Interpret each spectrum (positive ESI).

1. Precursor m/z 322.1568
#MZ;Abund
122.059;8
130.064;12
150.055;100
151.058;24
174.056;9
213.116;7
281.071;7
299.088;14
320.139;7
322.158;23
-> C19H20N3O2+; most likely C19H19N3O2 as [M+H]+. No structure assigned. A better scan would help confirm this. Confidence 0.86. tR 4.1 min.
Peaks:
- 122.059 C7H8NO+
- 130.064 C9H8N+
- 150.055 C8H8NO2+
- 174.056 C10H8NO2+
- 322.158 precursor

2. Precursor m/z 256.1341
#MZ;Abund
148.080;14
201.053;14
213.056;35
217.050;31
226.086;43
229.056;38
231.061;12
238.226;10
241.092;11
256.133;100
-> Tentative composition C16H18NO2+. A better scan would help confirm this. Much of the strong signal is not assigned to this ion. tR 4.1 min.

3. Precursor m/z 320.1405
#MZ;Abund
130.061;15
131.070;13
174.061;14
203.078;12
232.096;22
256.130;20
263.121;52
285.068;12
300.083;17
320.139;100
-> Ion formula C19H18N3O2+; adduct and structure open. A better scan would help confirm this. Much of the strong signal is not assigned to this ion. tR 4.1 min.

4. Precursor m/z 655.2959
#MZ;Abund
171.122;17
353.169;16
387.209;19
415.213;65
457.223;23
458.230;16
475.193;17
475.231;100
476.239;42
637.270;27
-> Tentative composition C32H47O14+. Confidence 0.54. tR 4.2 min.
Peaks:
- 415.213 C24H31O6+
- 457.223 C26H33O7+
- 475.193 C25H31O9+
- 475.231 C26H35O8+

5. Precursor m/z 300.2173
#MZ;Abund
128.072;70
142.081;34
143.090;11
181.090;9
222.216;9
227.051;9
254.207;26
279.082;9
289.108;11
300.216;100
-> Tentative composition C16H30NO4+. tR 4.2 min.

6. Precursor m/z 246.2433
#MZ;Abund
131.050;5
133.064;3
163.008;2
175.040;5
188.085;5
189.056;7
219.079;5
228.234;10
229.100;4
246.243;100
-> Tentative composition C14H32NO2+. tR 4.2 min.

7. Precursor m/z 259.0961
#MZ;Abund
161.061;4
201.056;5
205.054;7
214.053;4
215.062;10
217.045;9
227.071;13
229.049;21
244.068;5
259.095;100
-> [M+H]+ of C15H14O4; a weak lead is Xanthoxyletin, COc1c2c(cc3oc(=O)ccc13)OC(C)(C)C=C2 or something close to it. Confidence 0.52. tR 4.2 min.
Peaks:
- 161.061 C10H9O2+ loss of C5H6O2
- 201.056 C12H9O3+ loss of C3H6O
- 227.071 C14H11O3+ loss of CH4O
- 229.049 C13H9O4+ loss of C2H6
- 259.095 precursor
Possible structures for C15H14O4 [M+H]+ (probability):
- Xanthoxyletin, COc1c2c(cc3oc(=O)ccc13)OC(C)(C)C=C2 (0.19)
- 5-Methoxyseselin, COc1cc2c(c3oc(=O)ccc13)C=CC(C)(C)O2 (0.06)
- Alloxanthoxyletin, COc1cc2oc(=O)ccc2c2c1C=CC(C)(C)O2 (0.04)
- not listed (0.71)

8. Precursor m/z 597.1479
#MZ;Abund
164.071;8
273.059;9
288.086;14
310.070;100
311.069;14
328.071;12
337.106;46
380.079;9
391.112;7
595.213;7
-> Ion formula C30H26N2NaO10+; adduct and structure open. A better scan would help confirm this. Confidence 0.94. tR 4.2 min.
Peaks:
- 164.071 C9H10NO2+

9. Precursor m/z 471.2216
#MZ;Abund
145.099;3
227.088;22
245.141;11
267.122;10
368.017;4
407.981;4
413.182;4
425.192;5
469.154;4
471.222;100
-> C21H36NaO10+; most likely C21H36O10 as [M+Na]+. No structure assigned. A better scan would help confirm this. Confidence 0.92. tR 4.2 min.
Peaks:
- 227.088 C9H16NaO5+
- 245.141 C12H21O5+
- 471.222 precursor

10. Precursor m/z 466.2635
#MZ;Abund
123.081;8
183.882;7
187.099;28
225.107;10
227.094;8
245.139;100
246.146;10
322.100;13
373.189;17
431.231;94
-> Ion formula C21H40NO10+; adduct and structure open. A better scan would help confirm this. Confidence 0.95. tR 4.3 min.
Peaks:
- 123.081 C8H11O+
- 245.139 C12H21O5+
- 431.231 C21H35O9+ loss of H2O + NH3

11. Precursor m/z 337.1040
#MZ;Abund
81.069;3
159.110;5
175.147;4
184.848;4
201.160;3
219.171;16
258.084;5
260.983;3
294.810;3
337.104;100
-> Ion formula C18H18NaO5+; adduct and structure open. Another ion of the same compound would help confirm this. tR 4.3 min.

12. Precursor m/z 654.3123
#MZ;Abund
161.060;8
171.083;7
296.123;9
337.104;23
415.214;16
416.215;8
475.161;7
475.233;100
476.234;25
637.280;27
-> C32H48NO13+; most likely C32H44O13 as [M+NH4]+. No structure assigned. A better scan would help confirm this. Confidence 0.74. tR 4.3 min.
Peaks:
- 161.060 C10H9O2+
- 415.214 C24H31O6+
- 475.233 C26H35O8+
- 637.280 C32H45O13+ loss of NH3

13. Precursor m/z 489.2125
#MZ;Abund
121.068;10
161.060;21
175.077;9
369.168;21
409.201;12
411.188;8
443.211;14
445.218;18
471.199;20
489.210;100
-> Tentative composition C26H33O9+. Confidence 0.81. tR 4.3 min.
Peaks:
- 161.060 C10H9O2+
- 175.077 C11H11O2+
- 369.168 C22H25O5+
- 409.201 C25H29O5+ loss of CH4O4
- 471.199 C26H31O8+ loss of H2O
- 489.210 precursor
Possible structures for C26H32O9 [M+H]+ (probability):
- Ichangin, CC(C)(O)C1CC(=O)C2(C)C(CCC3(C)C(c4ccoc4)OC(=O)C4OC432)C12COC(=O)CC2O (0.10)
- Limonoate A-ring-lactone, CC1(C)OC2CC(=O)OCC23C1CC(=O)C1(C)C3CCC(C)(C(O)c2ccoc2)C12OC2C(=O)O (0.06)
- isolimonoic acid, CC1(C)OCC2(C(O)CC(=O)O)C1CC(=O)C1(C)C2CCC2(C)C(c3ccoc3)OC(=O)C3OC321 (0.03)
- not listed (0.81)

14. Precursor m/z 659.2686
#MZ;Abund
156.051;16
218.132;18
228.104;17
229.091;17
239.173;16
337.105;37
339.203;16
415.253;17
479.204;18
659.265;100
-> Tentative composition C32H44NaO13+. Another ion of the same compound would help confirm this. Confidence 0.78. tR 4.3 min.
Peaks:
- 229.091 C7H17O8+
- 339.203 C15H31O8+
- 479.204 C26H32NaO7+
- 659.265 precursor

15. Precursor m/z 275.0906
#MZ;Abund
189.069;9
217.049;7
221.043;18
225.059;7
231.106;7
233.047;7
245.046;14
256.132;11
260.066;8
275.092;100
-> Tentative composition C15H15O5+. tR 4.3 min.

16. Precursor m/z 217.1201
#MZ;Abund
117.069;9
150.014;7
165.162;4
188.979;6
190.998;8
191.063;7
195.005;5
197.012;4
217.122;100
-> Ion formula C12H18NaO2+; adduct and structure open. Another ion of the same compound would help confirm this. tR 4.3 min.

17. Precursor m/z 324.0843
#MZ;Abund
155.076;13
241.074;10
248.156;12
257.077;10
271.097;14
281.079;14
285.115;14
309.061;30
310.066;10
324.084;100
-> Tentative composition C16H15NNaO5+. tR 4.4 min.

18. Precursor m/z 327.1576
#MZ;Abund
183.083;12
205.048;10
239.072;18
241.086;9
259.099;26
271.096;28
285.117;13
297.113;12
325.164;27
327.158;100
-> C20H23O4+; most likely C20H22O4 as [M+H]+. No structure assigned. tR 4.4 min.

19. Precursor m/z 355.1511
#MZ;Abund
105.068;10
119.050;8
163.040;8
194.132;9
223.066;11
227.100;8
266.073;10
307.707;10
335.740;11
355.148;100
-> Tentative composition C19H24NaO5+. Another ion of the same compound would help confirm this. tR 4.4 min.

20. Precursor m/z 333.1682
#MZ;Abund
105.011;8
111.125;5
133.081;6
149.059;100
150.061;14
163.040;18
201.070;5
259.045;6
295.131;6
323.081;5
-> Tentative composition C19H25O5+. A better scan would help confirm this. Confidence 0.84. tR 4.4 min.
Peaks:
- 149.059 C9H9O2+
- 163.040 C9H7O3+
- 201.070 C16H9+
Possible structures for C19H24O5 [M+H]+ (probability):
- Marmin, CC(=CCOc1ccc2ccc(=O)oc2c1)CCC(O)C(C)(C)O (0.23)
- not listed (0.77)

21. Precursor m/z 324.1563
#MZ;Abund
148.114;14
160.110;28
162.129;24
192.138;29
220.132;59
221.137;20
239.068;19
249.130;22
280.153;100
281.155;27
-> Tentative composition C20H22NO3+. A better scan would help confirm this. tR 4.4 min.

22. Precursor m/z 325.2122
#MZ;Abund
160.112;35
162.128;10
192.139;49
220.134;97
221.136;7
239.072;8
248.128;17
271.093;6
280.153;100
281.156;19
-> Tentative composition C17H29N2O4+. Confidence 0.72. tR 4.5 min.
Peaks:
- 160.112 C11H14N+
- 162.128 C11H16N+
- 192.139 C12H18NO+
- 220.134 C13H18NO2+
- 248.128 C14H18NO3+ loss of C3H11NO
- 280.153 C15H22NO4+ loss of C2H7N
Possible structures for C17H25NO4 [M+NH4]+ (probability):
- COCC(=O)N(c1c(C)cccc1C)C(C)C(=O)OC(C)C (0.34)
- not listed (0.66)

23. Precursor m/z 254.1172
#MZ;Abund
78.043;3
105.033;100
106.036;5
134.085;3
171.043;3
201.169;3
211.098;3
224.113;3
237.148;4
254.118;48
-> Tentative composition C16H16NO2+. A better scan would help confirm this. Confidence 0.79. tR 4.5 min.
Peaks:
- 105.033 C7H5O+
- 254.118 precursor

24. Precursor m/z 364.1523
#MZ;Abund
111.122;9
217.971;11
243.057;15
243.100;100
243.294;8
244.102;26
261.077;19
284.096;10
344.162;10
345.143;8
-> Tentative composition C20H23NNaO4+. Confidence 0.54. tR 4.5 min.

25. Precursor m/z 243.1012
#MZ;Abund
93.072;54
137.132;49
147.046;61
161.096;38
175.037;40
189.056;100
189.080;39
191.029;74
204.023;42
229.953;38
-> Tentative composition C15H15O3+. Much of the strong signal is not assigned to this ion. tR 4.5 min.

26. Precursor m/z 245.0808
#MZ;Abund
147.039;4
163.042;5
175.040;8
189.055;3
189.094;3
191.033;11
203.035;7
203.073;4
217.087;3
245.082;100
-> C14H13O4+; most likely C14H12O4 as [M+H]+. No structure assigned. Likely class: Coumarins and derivatives. Confidence 0.86. tR 4.6 min.
Peaks:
- 175.040 C10H7O3+ loss of C4H6O
- 189.055 C11H9O3+ loss of C3H4O
- 191.033 C10H7O4+ loss of C4H6
- 203.035 C11H7O4+ loss of C3H6
- 217.087 C13H13O3+ loss of CO
- 245.082 precursor

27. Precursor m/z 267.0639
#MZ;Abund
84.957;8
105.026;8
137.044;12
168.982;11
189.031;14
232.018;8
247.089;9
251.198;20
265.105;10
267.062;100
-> Tentative composition C14H12NaO4+. Another ion of the same compound would help confirm this. tR 4.6 min.

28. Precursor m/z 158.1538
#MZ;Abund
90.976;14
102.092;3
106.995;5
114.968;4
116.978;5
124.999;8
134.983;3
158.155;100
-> Tentative composition C9H20NO+. tR 4.6 min.

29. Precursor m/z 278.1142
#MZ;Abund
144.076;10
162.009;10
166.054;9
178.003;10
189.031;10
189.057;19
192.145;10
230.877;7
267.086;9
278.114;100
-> Ion formula C16H17NNaO2+; adduct and structure open. Another ion of the same compound would help confirm this. tR 4.6 min.

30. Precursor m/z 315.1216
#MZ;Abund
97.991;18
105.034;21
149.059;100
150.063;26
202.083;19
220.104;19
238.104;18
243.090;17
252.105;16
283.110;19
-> Tentative composition C18H19O5+. A better scan would help confirm this. Much of the strong signal is not assigned to this ion. tR 4.6 min.

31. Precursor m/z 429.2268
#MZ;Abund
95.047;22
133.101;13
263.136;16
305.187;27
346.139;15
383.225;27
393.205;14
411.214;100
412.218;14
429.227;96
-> Tentative composition C25H33O6+. Confidence 0.81. tR 4.6 min.
Peaks:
- 133.101 C10H13+
- 305.187 C22H25O+
- 393.205 C25H29O4+ loss of 2 H2O
- 411.214 C25H31O5+ loss of H2O
- 429.227 precursor

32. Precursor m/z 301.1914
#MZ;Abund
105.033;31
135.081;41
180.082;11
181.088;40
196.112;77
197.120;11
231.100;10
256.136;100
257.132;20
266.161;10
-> C18H25N2O2+; most likely C18H24N2O2 as [M+H]+. No structure assigned. Confidence 0.80. tR 4.6 min.
Peaks:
- 105.033 C7H5O+
- 135.081 C9H11O+
- 196.112 C14H14N+

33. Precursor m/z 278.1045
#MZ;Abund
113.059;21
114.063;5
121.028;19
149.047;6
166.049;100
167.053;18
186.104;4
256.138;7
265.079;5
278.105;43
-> Tentative composition C14H16NO5+. A better scan would help confirm this. Confidence 0.79. tR 4.7 min.
Peaks:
- 113.059 C6H9O2+
- 121.028 C7H5O2+
- 166.049 C8H8NO3+
- 278.105 precursor

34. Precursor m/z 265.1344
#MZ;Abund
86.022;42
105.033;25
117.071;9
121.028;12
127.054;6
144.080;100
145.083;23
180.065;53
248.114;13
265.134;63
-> [M+H]+ of C17H16N2O; best candidate, uncertain: N-[2-(1H-indol-3-yl)ethyl]benzamide, O=C(NCCc1c[nH]c2ccccc12)c1ccccc1. tR 4.7 min.

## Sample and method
Organism or sample type: Citrus sinensis
Instrument: maXis 4G
Preparation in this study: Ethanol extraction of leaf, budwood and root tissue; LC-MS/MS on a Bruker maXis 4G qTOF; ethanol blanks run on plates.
Material: Roots
Setting: orchard grove
Disease rating: 1
Genotype: rootstock Swingle
Strain: Hamlin scion
Health: Survivor
Extract: ethanol
Dataset: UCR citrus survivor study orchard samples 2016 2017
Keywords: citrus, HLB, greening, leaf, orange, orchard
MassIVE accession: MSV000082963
